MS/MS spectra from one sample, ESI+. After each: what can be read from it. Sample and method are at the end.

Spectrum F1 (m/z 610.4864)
strong (>30%): 57.0701 [C4H9+] 71.0847 [C5H11+] 89.0591 98.0968 109.0616 109.0984 311.2938 [C20H39O2+] 312.2962
medium (5-30%): 57.0333 [C3H5O+] 78.0300 85.1011 [C6H13+] 147.0663 308.2890 319.1325 329.1374 402.2713
weak (<5%): 95.0940 306.2746 334.1640 400.4775
What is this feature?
Ion formula C32H68NO9+; adduct and structure open. This scan alone may not settle the call. Estimated probability 0.91. Elutes at 904 s.

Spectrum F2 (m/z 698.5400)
strong (>30%): 89.0587 [C4H9O2+] 311.2928 [C20H39O2+] 698.5352 [C36H76NO11+ (precursor)]
medium (5-30%): 309.1873 312.2961 368.2952 [C25H38NO+] 371.2267 [C16H35O9+] 659.2770 681.5159 [C36H73O11+ (NH3 lost)]
weak (<5%): 177.2206 295.1035 311.6743 477.0110 661.2958
Best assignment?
[M+NH4]+ of C36H72O11; probably CCCCCCCCCCCCCCCCCC(=O)OCCOCCOCCOCCOCCOCCOCCOCCOCCO or a near isomer. Estimated probability 0.70. Elutes at 905 s.
Candidates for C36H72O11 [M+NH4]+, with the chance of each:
- CCCCCCCCCCCCCCCCCC(=O)OCCOCCOCCOCCOCCOCCOCCOCCOCCO (0.70)
- none of these (0.30)

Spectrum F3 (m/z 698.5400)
strong (>30%): 311.2940 [C20H39O2+]
medium (5-30%): 89.0589 [C4H9O2+] 97.0994 121.0988 131.0801 207.0331 293.2080 312.2946 353.2787 389.2816 502.9461 619.0111
weak (<5%): 368.2799 383.1039 399.2411 474.4302 539.2781 545.3870
Identity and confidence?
[M+NH4]+ of C36H72O11; a weak lead is CCCCCCCCCCCCCCCCCC(=O)OCCOCCOCCOCCOCCOCCOCCOCCOCCO or something close to it. This scan alone may not settle the call. Estimated probability 0.54. Elutes at 905 s.
Candidates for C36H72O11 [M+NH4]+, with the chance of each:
- CCCCCCCCCCCCCCCCCC(=O)OCCOCCOCCOCCOCCOCCOCCOCCOCCO (0.54)
- none of these (0.46)

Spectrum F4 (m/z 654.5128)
strong (>30%): 311.2953 [C20H39O2+] 312.2947
medium (5-30%): 57.0663 107.0861 [C8H11+] 274.2289 311.2573 [C19H35O3+] 365.2256 424.7636 619.2246 637.3085 637.4872 [C34H69O10+ (NH3 lost)] 638.4946 640.5414 654.5115 [C34H72NO10+ (precursor)]
weak (<5%): 298.3110 386.1570 638.3191
Best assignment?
Likely formula C34H68O10 ([M+NH4]+, ion C34H72NO10+). Estimated probability 0.79. Elutes at 905 s.
Candidates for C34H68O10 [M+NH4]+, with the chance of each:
- CCCCCCCCCCCCCCCCCC(=O)OCCOCCOCCOCCOCCOCCOCCOCCO (0.46)
- none of these (0.54)

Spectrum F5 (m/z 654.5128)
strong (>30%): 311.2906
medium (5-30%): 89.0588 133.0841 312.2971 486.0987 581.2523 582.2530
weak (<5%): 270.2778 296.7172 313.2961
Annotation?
Ion formula probably C34H72NO10+. This scan alone may not settle the call. Some main peaks are unassigned, so the spectrum may be mixed. Elutes at 905 s.

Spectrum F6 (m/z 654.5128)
strong (>30%): 57.0697 [C4H9+] 311.2941 [C20H39O2+]
medium (5-30%): 55.0538 [C4H7+] 57.0341 [C3H5O+] 70.0357 83.0862 [C6H11+] 84.0446 85.1027 89.0589 90.0619 147.1175 [C11H15+] 161.0774 256.1078 283.0450 312.2960 313.2959 337.0206 599.4551 636.6337
weak (<5%): 181.0250 312.3372 426.1406
Best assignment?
[M+NH4]+ of C34H68O10; a weak lead is CCCCCCCCCCCCCCCCCC(=O)OCCOCCOCCOCCOCCOCCOCCOCCO or something close to it. Estimated probability 0.60. Elutes at 905 s.
Candidates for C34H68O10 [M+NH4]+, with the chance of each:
- CCCCCCCCCCCCCCCCCC(=O)OCCOCCOCCOCCOCCOCCOCCOCCO (0.60)
- none of these (0.40)

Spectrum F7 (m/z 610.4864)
strong (>30%): 311.2931 [C20H39O2+]
medium (5-30%): 55.0537 [C4H7+] 89.0585 177.1650 194.0916 228.1461 305.2936 307.3107 308.2954 [C20H38NO+] 310.3118 [C20H40NO+] 312.2947 313.3027
weak (<5%): 85.0799 131.0703 149.0956 [C10H13O+] 282.2770 359.3784 552.4133 595.5733
Annotation?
[M+NH4]+ of C32H64O9; a weak lead is CCCCCCCCCCCCCCCCCC(=O)OCCOCCOCCOCCOCCOCCOCCO or something close to it. This scan alone may not settle the call. Estimated probability 0.51. Elutes at 906 s.
Candidates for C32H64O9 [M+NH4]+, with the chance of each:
- CCCCCCCCCCCCCCCCCC(=O)OCCOCCOCCOCCOCCOCCOCCO (0.51)
- none of these (0.49)

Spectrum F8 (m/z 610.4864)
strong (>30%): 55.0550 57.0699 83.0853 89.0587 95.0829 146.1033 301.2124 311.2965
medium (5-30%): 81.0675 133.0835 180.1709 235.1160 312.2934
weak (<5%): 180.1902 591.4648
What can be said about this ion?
Ion formula C32H68NO9+; adduct and structure open. This scan alone may not settle the call. Elutes at 906 s.

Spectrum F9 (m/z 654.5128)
strong (>30%): 311.2939 [C20H39O2+] 637.4872 [C34H69O10+ (NH3 lost)]
medium (5-30%): 85.0634 133.0857 210.0793 312.2913 [C19H38NO2+] 330.2213 360.0837 366.1494 466.2807 521.3516 637.3024 638.3091 638.4890 654.5112 [C34H72NO10+ (precursor)]
weak (<5%): 177.1189 274.1601 349.3141 444.3720 543.6929 549.4441 639.3107
What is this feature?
Likely formula C34H68O10 ([M+NH4]+, ion C34H72NO10+). Estimated probability 0.79. Elutes at 906 s.
Candidates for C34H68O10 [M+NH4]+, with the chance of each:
- CCCCCCCCCCCCCCCCCC(=O)OCCOCCOCCOCCOCCOCCOCCOCCO (0.46)
- none of these (0.54)

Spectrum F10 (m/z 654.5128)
strong (>30%): 311.2943 [C20H39O2+]
medium (5-30%): 57.0704 [C4H9+] 71.0852 [C5H11+] 89.0592 133.0845 298.3092 [C19H40NO+] 308.2912 312.2946 313.3018
weak (<5%): 163.1143 309.2803 [C20H37O2+] 566.3024 619.3969 621.4087
Which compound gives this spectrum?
[M+NH4]+ of C34H68O10; a weak lead is CCCCCCCCCCCCCCCCCC(=O)OCCOCCOCCOCCOCCOCCOCCOCCO or something close to it. Estimated probability 0.63. Elutes at 906 s.
Candidates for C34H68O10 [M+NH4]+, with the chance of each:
- CCCCCCCCCCCCCCCCCC(=O)OCCOCCOCCOCCOCCOCCOCCOCCO (0.63)
- CC(C)CCCCCCCCCCCCCCC(=O)OCCOCCOCCOCCOCCOCCOCCOCCO (0.04)
- none of these (0.33)

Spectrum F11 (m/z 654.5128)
strong (>30%): 57.0330 [C3H5O+] 57.0703 [C4H9+] 89.0588 311.2929 [C20H39O2+] 312.2904 [C19H38NO2+]
medium (5-30%): 56.0580 69.0692 [C5H9+] 71.0848 [C5H11+] 73.0298 83.0836 85.1024 97.1002 [C7H13+] 99.0264 109.1027 175.1454 292.2570 334.2342 337.0234
weak (<5%): 385.1746
Identity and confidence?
Ion formula probably C34H72NO10+. Estimated probability 0.79. Elutes at 907 s.

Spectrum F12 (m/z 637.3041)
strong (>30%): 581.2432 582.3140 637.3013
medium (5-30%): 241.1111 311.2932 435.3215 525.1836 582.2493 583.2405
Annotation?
Ion formula probably C23H46N6NaO13+. This scan alone may not settle the call. Elutes at 907 s.

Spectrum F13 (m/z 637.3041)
strong (>30%): 55.0560 87.0419 163.0105 294.1787 311.2939 319.0118 337.0220 393.0908 393.4436 469.1162 470.1105 471.1294 525.1848 579.3410 581.2466
medium (5-30%): 57.0701 [C4H9+] 133.0981 394.0850 395.3258 [C21H44N2NaO3+] 582.2499
What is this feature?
[M+Na]+ of C23H46N6O13; a weak lead is Neomycin, NCC1OC(OC2C(CO)OC(OC3C(O)C(N)CC(N)C3OC3OC(CN)C(O)C(O)C3N)C2O)C(N)C(O)C1O or something close to it. This scan alone may not settle the call. Estimated probability 0.55. Elutes at 907 s.
Candidates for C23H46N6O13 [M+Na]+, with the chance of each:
- Neomycin, NCC1OC(OC2C(CO)OC(OC3C(O)C(N)CC(N)C3OC3OC(CN)C(O)C(O)C3N)C2O)C(N)C(O)C1O (0.55)
- none of these (0.45)

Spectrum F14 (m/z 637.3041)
strong (>30%): 57.0704 [C4H9+] 79.0558 89.0586 109.0994 332.3096 337.0238 338.0281
medium (5-30%): 55.0537 [C4H7+] 71.0857 [C5H11+] 83.0472 [C3H8NaO+] 97.1021 147.1138 163.0145 221.0376 240.0443 333.3260 340.8782 592.5272
weak (<5%): 327.2820
Identity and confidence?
[M+Na]+ of C23H46N6O13; a weak lead is Neomycin, NCC1OC(OC2C(CO)OC(OC3C(O)C(N)CC(N)C3OC3OC(CN)C(O)C(O)C3N)C2O)C(N)C(O)C1O or something close to it. This scan alone may not settle the call. Estimated probability 0.55. Elutes at 907 s.
Candidates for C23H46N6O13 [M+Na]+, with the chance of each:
- Neomycin, NCC1OC(OC2C(CO)OC(OC3C(O)C(N)CC(N)C3OC3OC(CN)C(O)C(O)C3N)C2O)C(N)C(O)C1O (0.55)
- none of these (0.45)

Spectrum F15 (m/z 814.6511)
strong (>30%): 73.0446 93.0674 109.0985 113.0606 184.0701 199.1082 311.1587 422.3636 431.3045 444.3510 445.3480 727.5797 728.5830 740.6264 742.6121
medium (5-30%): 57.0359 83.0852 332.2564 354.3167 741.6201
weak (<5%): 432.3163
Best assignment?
Low-mass fragments fit 113.0606 C6H9O2+, 83.0852 C6H11+. No confident formula. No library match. Elutes at 907 s.

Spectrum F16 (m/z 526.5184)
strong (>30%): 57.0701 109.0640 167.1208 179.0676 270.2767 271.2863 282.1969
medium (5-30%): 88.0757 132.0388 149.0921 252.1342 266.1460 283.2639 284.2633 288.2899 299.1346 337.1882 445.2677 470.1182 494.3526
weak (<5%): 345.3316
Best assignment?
Ion formula probably C33H68NO3+. Elutes at 907 s.

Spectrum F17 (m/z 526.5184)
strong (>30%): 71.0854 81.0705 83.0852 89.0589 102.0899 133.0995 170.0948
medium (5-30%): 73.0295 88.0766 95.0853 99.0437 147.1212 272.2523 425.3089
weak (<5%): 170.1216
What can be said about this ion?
Ion formula probably C33H68NO3+. This scan alone may not settle the call. Elutes at 907 s.

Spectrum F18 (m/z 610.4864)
strong (>30%): 311.2935 [C20H39O2+] 565.5617
medium (5-30%): 89.0583 221.1411 284.1516 299.3023 312.2951 312.3216 385.1744 578.2399 593.4598 [C32H65O9+ (NH3 lost)] 594.4660 594.8774 595.2260 595.4694 610.4895 [C32H68NO9+ (precursor)]
weak (<5%): 133.0871 177.1130 311.9950 342.1261
Identity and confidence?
[M+NH4]+ of C32H64O9; a weak lead is CCCCCCCCCCCCCCCCCC(=O)OCCOCCOCCOCCOCCOCCOCCO or something close to it. Likely class: Fatty Acyls. This scan alone may not settle the call. Estimated probability 0.51. Elutes at 908 s.
Candidates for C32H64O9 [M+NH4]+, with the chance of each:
- CCCCCCCCCCCCCCCCCC(=O)OCCOCCOCCOCCOCCOCCOCCO (0.51)
- none of these (0.49)

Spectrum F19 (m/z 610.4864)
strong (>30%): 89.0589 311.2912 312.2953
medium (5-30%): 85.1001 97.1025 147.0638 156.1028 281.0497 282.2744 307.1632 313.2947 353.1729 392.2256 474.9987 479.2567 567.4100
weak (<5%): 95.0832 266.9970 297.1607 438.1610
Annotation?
Ion formula C32H68NO9+; adduct and structure open. This scan alone may not settle the call. Some main peaks are unassigned, so the spectrum may be mixed. Elutes at 908 s.

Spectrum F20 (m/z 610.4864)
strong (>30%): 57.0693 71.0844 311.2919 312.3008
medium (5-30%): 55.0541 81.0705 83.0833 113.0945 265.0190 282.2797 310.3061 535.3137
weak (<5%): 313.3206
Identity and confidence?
Ion formula C32H68NO9+; adduct and structure open. This scan alone may not settle the call. Elutes at 908 s.

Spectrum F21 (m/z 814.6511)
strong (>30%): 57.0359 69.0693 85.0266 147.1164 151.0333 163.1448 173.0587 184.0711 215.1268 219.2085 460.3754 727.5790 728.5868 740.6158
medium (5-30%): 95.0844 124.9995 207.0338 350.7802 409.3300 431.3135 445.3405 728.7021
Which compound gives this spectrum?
Low-mass fragments fit 147.1164 C11H15+, 69.0693 C5H9+. No confident formula. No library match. Elutes at 908 s.

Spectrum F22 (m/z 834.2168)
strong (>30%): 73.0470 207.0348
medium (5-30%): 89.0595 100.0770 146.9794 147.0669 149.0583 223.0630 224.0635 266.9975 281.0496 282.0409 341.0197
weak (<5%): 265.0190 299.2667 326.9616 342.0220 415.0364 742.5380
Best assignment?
Reads as siloxane background ion. Estimated probability 0.95. Elutes at 909 s.

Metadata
Organisms in the study include: Tolypocladium inflatum, Tolypocladium geodes, Tolypocladium cylindrosporum, Tolypocladium tundrense
MS platform: 6545 Q-TOF LC/MS
Preparation in this study: Fungal extracts were prefractionated and further separated by HPLC; fractions analysed on an Agilent 6545 Q-TOF LC/MS.
Study: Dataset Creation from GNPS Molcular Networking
